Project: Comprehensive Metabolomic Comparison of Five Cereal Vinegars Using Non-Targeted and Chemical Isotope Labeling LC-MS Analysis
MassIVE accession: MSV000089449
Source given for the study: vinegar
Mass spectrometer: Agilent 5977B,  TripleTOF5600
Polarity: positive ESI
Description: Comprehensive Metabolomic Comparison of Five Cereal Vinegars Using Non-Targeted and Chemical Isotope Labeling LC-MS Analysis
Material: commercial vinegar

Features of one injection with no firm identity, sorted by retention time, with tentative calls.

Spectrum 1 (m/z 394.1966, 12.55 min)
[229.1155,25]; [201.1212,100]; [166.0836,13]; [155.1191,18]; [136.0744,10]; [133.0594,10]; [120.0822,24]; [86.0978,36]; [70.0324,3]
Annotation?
The ion is C19H28N3O6+. A better scan would help confirm this.

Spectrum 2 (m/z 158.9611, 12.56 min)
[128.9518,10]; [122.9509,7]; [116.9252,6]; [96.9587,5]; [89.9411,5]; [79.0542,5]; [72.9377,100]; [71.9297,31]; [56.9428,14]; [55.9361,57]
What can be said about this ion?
Reads as inorganic or metal-containing ion.

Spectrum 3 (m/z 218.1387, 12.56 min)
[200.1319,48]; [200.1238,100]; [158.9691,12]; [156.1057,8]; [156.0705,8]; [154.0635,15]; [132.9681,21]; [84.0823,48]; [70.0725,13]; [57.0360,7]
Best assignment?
The ion is C10H20NO4+. A better scan would help confirm this. Some main peaks are unassigned, so the spectrum may be mixed.

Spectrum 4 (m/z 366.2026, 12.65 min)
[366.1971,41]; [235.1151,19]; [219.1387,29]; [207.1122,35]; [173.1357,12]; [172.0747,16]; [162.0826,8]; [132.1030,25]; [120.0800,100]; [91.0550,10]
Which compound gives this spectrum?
Ion C18H28N3O5+, likely [M+H]+ of C18H27N3O5; structure open. Likely class: Polypeptides.
Candidates for C18H27N3O5 [M+H]+, with the chance of each: Phe-Ser-Leu, CC(C)CC(NC(=O)C(CO)NC(=O)C(N)Cc1ccccc1)C(=O)O (30%); Phe-Ser-Ile, CCC(C)C(NC(=O)C(CO)NC(=O)C(N)Cc1ccccc1)C(=O)O (7%); not listed (63%)
Peak formulas, by exact mass: 219.1387 = C14H19O2+; 207.1122 = C11H15N2O2+; 132.1030 = C6H14NO2+; 120.0800 = C8H10N+; 91.0550 = C7H7+

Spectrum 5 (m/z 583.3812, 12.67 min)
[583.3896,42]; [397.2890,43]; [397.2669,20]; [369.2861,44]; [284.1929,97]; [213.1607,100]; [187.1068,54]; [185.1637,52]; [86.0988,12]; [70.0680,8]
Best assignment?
Tentatively CC(C)CC(NC(=O)C(C)NC(=O)C1CCCN1C(=O)C(CC(C)C)NC(=O)C(N)C(C)C)C(=O)NC(C)C(=O)O or a related isomer (C28H50N6O7, [M+H]+).
Peak formulas, by exact mass: 397.2890 = C18H41N2O7+; 397.2669 = C16H37N4O7+; 369.2861 = C19H37N4O3+; 284.1929 = C9H26N5O5+; 213.1607 = C11H21N2O2+

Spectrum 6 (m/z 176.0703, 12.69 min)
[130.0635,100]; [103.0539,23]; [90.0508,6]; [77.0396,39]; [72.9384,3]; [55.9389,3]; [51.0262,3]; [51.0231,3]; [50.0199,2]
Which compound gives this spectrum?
The ion is C10H10NO2+.

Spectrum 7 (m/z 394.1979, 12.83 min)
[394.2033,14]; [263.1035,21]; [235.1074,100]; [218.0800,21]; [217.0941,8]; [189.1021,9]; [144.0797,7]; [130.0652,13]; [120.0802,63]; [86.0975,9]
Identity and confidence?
Ion C19H28N3O6+, likely [M+H]+ of C19H27N3O6; structure open.
Candidates for C19H27N3O6 [M+H]+, with the chance of each: Asp-Phe-Leu, CC(C)CC(NC(=O)C(Cc1ccccc1)NC(=O)C(N)CC(=O)O)C(=O)O (30%); Asp-Phe-Ile, CCC(C)C(NC(=O)C(Cc1ccccc1)NC(=O)C(N)CC(=O)O)C(=O)O (18%); not listed (52%)
Peak formulas, by exact mass: 263.1035 = C13H15N2O4+; 235.1074 = C12H15N2O3+; 218.0800 = C12H12NO3+; 189.1021 = C11H13N2O+; 130.0652 = C9H8N+; 120.0802 = C8H10N+; 86.0975 = C5H12N+

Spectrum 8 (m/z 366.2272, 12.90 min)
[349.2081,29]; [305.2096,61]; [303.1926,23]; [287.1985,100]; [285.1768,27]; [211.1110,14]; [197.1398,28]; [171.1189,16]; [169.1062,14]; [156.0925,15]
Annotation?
Ion formula probably C20H32NO5+.

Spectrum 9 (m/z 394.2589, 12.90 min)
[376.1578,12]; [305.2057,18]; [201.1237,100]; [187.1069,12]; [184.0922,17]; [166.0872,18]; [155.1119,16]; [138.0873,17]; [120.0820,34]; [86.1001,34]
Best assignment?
Low-mass fragments fit 120.0820 C8H10N+. Possible markers: 120.0820 (phenylalanine immonium).

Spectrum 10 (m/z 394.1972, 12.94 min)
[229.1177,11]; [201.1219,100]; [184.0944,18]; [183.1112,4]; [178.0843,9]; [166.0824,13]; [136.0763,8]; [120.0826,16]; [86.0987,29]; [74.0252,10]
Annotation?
The ion is C19H28N3O6+. A better scan would help confirm this.

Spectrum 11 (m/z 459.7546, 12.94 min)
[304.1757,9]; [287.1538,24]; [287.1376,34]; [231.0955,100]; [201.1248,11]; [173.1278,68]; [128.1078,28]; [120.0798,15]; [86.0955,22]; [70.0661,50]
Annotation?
Low-mass fragments fit 128.1078 C7H14NO+, 86.0955 C5H12N+, 70.0661 C4H8N+. Possible markers: 86.0955 (leucine or isoleucine immonium), 70.0661 (proline immonium).

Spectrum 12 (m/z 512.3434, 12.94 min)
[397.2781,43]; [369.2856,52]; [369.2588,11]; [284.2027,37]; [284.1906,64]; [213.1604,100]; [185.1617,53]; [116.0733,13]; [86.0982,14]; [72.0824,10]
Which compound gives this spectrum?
Ion formula probably C25H46N5O6+. A better scan would help confirm this.

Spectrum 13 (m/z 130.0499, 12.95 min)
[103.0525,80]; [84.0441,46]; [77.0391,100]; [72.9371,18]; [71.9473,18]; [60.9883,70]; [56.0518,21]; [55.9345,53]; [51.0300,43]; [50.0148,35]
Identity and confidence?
The ion is C5H8NO3+. Some main peaks are unassigned, so the spectrum may be mixed.

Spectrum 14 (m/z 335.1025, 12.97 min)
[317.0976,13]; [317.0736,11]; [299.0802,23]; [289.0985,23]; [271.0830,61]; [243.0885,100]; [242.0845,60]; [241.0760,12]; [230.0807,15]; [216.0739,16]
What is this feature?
Ion C19H15N2O4+, likely [M+H]+ of C19H14N2O4; structure open.
Peak formulas, by exact mass: 299.0802 = C19H11N2O2+ (loss of 2 H2O); 289.0985 = C18H13N2O2+ (loss of CH2O2); 271.0830 = C15H13NO4+•; 242.0845 = C17H10N2+•; 241.0760 = C17H9N2+ (loss of C2H6O4); 230.0807 = C13H12NO3+

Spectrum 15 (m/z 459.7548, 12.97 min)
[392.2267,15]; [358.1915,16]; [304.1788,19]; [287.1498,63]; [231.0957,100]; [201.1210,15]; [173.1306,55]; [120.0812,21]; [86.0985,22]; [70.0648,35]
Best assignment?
Low-mass fragments fit 120.0812 C8H10N+, 70.0648 C4H8N+. Possible markers: 120.0812 (phenylalanine immonium), 70.0648 (proline immonium).

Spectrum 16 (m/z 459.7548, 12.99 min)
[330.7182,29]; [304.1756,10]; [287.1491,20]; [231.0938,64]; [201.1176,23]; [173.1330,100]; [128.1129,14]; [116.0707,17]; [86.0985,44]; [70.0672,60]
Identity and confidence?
Low-mass fragments fit 173.1330 C13H17+, 116.0707 C5H10NO2+.

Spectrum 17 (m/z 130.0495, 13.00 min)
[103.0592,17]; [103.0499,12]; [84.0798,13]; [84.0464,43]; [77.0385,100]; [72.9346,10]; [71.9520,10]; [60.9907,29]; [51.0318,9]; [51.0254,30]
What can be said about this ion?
Ion formula probably C5H8NO3+.

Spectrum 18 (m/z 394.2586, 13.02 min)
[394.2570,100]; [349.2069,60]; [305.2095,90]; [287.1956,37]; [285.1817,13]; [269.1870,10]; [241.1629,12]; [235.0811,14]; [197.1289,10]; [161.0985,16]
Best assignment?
No confident match or formula.

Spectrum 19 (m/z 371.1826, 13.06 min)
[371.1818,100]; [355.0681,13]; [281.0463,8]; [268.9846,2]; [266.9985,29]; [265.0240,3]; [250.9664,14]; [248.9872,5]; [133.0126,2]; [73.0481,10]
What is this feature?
Reads as siloxane background ion.

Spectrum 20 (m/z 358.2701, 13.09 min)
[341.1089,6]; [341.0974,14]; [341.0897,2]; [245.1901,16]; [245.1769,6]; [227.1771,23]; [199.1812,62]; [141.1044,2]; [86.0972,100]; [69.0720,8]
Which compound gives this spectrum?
Ion C18H36N3O4+, likely [M+H]+ of C18H35N3O4; structure open.
Candidates for C18H35N3O4 [M+H]+, with the chance of each: Leu-leu-leu, CC(C)CC(N)C(=O)NC(CC(C)C)C(=O)NC(CC(C)C)C(=O)O (15%); Ile-Ile-Ile, CCC(C)C(N)C(=O)NC(C(=O)NC(C(=O)O)C(C)CC)C(C)CC (4%); not listed (81%)
Peak formulas, by exact mass: 245.1901 = C17H25O+; 245.1769 = C13H25O4+; 227.1771 = C12H23N2O2+; 199.1812 = C11H23N2O+; 86.0972 = C5H12N+

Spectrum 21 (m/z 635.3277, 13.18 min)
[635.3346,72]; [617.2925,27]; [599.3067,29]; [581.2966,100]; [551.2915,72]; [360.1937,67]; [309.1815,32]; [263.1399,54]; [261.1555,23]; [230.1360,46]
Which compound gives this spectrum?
Mass differences fit 2 H2O to 599.3067, 3 H2O to 581.2966.

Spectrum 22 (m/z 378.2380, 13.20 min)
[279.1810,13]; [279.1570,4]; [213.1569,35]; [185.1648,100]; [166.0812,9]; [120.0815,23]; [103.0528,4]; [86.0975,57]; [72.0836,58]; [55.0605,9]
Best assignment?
Tentatively Val-Ile-Phe, CCC(C)C(NC(=O)C(N)C(C)C)C(=O)NC(Cc1ccccc1)C(=O)O or a related isomer (C20H31N3O4, [M+H]+). Likely class: Polypeptides. A better scan would help confirm this.
Candidates for C20H31N3O4 [M+H]+, with the chance of each: Val-Leu-Phe, CC(C)CC(NC(=O)C(N)C(C)C)C(=O)NC(Cc1ccccc1)C(=O)O (17%); Val-Ile-Phe, CCC(C)C(NC(=O)C(N)C(C)C)C(=O)NC(Cc1ccccc1)C(=O)O (7%); not listed (76%)
Peak formulas, by exact mass: 185.1648 = C10H21N2O+; 120.0815 = C8H10N+; 86.0975 = C5H12N+

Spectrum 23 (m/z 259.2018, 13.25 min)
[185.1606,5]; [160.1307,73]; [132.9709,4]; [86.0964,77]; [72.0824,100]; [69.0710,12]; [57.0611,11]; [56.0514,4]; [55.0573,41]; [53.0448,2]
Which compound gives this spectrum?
The ion is C13H27N2O3+. Possibly formed in the source. Some main peaks are unassigned, so the spectrum may be mixed.

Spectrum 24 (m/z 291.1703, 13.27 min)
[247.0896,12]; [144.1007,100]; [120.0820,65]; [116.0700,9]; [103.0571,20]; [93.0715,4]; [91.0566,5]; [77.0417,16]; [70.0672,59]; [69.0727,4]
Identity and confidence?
Low-mass fragments fit 120.0820 C8H10N+, 116.0700 C5H10NO2+. Possible markers: 120.0820 (phenylalanine immonium).

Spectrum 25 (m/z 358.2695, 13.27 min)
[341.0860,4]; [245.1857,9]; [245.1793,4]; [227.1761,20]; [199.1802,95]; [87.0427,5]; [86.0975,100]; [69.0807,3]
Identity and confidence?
Ion C18H36N3O4+, likely [M+H]+ of C18H35N3O4; structure open.
Candidates for C18H35N3O4 [M+H]+, with the chance of each: Leu-leu-leu, CC(C)CC(N)C(=O)NC(CC(C)C)C(=O)NC(CC(C)C)C(=O)O (15%); Ile-Ile-Ile, CCC(C)C(N)C(=O)NC(C(=O)NC(C(=O)O)C(C)CC)C(C)CC (4%); not listed (81%)
Peak formulas, by exact mass: 245.1857 = C12H25N2O3+; 227.1761 = C12H23N2O2+; 199.1802 = C11H23N2O+; 86.0975 = C5H12N+

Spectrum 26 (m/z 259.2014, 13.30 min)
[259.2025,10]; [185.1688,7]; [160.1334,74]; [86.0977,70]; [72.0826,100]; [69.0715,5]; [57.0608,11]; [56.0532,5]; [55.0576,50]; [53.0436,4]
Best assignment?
The ion is C13H27N2O3+. Possibly formed in the source. Some main peaks are unassigned, so the spectrum may be mixed.

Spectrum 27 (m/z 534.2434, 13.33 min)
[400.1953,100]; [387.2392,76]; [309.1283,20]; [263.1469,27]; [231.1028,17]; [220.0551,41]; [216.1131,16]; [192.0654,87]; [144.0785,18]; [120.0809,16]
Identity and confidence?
Low-mass fragments fit 120.0809 C8H10N+. Possible markers: 120.0809 (phenylalanine immonium).

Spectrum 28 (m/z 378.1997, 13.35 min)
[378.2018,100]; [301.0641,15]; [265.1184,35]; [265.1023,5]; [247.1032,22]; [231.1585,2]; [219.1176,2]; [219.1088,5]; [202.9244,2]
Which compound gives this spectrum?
The ion is C17H29N3NaO5+. A better scan would help confirm this.

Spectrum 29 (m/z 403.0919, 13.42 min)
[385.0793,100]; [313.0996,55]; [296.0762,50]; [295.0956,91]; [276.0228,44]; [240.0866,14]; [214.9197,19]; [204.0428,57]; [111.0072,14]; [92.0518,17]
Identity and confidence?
Candidate ion formulas, none certain: C20H14F3N2O4+ 0.61. If C20H14F3N2O4+: peaks explained: 385.0793 C20H12F3N2O3+, 111.0072 C5H3O3+, 92.0518 C3H7FNO+.

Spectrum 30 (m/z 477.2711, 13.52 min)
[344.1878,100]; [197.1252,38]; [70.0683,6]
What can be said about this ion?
Ion formula probably C24H37N4O6+. A better scan would help confirm this.
Peak formulas, by exact mass: 344.1878 = C20H26NO4+; 197.1252 = C5H17N4O4+

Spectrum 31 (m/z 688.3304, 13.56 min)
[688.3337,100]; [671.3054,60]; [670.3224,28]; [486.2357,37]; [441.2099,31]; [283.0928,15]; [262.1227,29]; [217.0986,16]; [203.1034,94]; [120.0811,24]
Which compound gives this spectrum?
Ion formula probably C32H46N7O10+.
Peak formulas, by exact mass: 688.3337 = precursor; 671.3054 = C32H43N6O10+ (loss of NH3); 670.3224 = C32H44N7O9+ (loss of H2O); 262.1227 = C18H16NO+; 217.0986 = C12H13N2O2+; 120.0811 = C8H10N+

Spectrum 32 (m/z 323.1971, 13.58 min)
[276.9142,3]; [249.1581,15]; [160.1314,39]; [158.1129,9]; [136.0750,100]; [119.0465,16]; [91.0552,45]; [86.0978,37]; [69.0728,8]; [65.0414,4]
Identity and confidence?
Low-mass fragments fit 91.0552 C7H7+, 86.0978 C5H12N+. Possible markers: 91.0552 (benzyl or tropylium), 86.0978 (leucine or isoleucine immonium).

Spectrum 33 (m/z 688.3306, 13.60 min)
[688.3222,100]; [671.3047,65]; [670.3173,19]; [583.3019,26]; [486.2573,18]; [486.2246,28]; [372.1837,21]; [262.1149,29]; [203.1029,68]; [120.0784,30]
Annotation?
Mass differences fit NH3 to 671.3047.

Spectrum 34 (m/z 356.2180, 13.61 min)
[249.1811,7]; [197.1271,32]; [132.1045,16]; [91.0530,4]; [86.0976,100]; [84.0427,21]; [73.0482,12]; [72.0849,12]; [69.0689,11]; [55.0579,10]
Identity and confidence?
Ion formula probably C17H30N3O5+. A better scan would help confirm this.
Peak formulas, by exact mass: 249.1811 = C11H25N2O4+; 86.0976 = C5H12N+; 69.0689 = C5H9+
